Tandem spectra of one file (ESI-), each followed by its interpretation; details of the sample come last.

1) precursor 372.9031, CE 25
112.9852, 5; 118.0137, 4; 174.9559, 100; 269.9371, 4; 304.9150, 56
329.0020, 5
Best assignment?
Likely inorganic or metal-containing ion. A better scan would help confirm this. (p = 0.78). It comes off at 899 s.

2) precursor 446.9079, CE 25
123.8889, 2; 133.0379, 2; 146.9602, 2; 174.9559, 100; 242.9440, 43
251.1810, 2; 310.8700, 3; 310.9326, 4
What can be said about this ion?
Likely inorganic or metal-containing ion. (p = 0.80). It comes off at 900 s.

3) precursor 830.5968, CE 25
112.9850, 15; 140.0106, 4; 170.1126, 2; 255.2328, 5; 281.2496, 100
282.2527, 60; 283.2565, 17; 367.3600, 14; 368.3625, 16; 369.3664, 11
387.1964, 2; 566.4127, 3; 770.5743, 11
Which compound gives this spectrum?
Ion C45H85NO10P-, likely [M+HCOO]- of C44H84NO8P; structure open. Class: Glycerophospholipids. (p = 0.77) The spectrum may be mixed. It comes off at 903 s.
Annotated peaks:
- 770.5743 C43H81NO8P- loss of C2H4O2
- 367.3600 C24H47O2-
- 281.2496 C18H33O2-
- 255.2328 C16H31O2-

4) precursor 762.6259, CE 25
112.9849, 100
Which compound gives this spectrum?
Ion formula C44H85NNaO7-; adduct and structure open. Another ion of the same compound would help confirm this. It comes off at 905 s.

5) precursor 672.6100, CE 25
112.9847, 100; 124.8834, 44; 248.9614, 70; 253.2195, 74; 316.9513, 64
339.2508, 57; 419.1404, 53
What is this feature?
Best ion formula, uncertain: C41H83ClNO3-. Another ion of the same compound would help confirm this. Some main peaks are unassigned, so the spectrum may be mixed. It comes off at 900 s.

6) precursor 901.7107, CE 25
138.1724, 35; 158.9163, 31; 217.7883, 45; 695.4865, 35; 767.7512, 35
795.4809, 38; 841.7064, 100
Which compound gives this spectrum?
Best ion formula, uncertain: C51H99NO9P-. What was isolated is the M+1 isotope of that ion. It comes off at 905 s.

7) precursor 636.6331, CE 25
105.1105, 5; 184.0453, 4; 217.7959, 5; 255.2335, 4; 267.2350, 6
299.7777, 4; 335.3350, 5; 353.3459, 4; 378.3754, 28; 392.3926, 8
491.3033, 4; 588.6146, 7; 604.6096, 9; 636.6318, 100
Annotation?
Best ion formula, uncertain: C41H82NO3-. Another ion of the same compound would help confirm this. It comes off at 901 s.

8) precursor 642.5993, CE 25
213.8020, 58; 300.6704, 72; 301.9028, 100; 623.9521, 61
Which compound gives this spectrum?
Likely inorganic or metal-containing ion. (p = 0.65). It comes off at 902 s.

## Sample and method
Organism or sample type: Homo sapiens
Instrument: ABI Sciex 6600 TripleTOF
Study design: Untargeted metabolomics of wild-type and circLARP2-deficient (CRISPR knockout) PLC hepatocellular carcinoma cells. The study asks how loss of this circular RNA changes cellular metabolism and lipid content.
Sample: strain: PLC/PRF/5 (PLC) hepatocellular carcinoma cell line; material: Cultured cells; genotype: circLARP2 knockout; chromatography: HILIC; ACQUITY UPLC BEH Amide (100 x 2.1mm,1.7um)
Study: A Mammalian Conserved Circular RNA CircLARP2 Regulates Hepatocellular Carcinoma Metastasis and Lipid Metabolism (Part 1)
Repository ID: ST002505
